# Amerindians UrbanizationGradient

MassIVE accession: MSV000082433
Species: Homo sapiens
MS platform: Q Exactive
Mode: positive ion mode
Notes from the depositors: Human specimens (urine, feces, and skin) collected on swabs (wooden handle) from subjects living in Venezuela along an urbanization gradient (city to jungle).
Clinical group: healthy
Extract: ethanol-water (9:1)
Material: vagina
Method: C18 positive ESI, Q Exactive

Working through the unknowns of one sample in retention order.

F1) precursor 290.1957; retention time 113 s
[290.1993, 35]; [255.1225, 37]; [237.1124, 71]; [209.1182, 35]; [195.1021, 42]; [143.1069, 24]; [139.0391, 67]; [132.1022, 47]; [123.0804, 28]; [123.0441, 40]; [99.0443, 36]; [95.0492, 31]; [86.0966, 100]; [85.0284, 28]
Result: Ion formula probably C14H28NO5+. This scan alone may not settle the call. Confidence 0.75.
Peak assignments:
- 290.1993 = C14H28NO5+ (precursor)
- 209.1182 = C12H17O3+
- 195.1021 = C11H15O3+
- 143.1069 = C8H15O2+
- 139.0391 = C7H7O3+
- 132.1022 = C6H14NO2+
- 123.0441 = C7H7O2+
- 99.0443 = C5H7O2+
- 95.0492 = C6H7O+
- 86.0966 = C5H12N+
- 85.0284 = C4H5O2+

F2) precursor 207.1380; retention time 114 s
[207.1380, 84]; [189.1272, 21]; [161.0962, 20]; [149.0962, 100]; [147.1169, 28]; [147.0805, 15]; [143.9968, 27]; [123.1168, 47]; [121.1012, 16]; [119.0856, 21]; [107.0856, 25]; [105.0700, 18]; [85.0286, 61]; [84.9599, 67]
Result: Ion C13H19O2+, likely [M+H]+ of C13H18O2; structure open. Confidence 0.87.
Peak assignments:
- 207.1380 = C13H19O2+ (precursor)
- 189.1272 = C13H17O+
- 161.0962 = C11H13O+
- 149.0962 = C10H13O+
- 147.1169 = C11H15+
- 147.0805 = C10H11O+
- 123.1168 = C9H15+
- 119.0856 = C9H11+
- 107.0856 = C8H11+
- 105.0700 = C8H9+
- 85.0286 = C4H5O2+

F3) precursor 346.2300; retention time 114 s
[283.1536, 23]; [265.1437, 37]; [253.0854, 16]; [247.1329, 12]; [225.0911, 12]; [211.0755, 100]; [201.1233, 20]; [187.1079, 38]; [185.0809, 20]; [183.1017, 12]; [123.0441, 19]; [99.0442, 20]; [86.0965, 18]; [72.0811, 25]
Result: Fragments with one fitting formula: 86.0965 C5H12N+, 72.0811 C4H10N+.
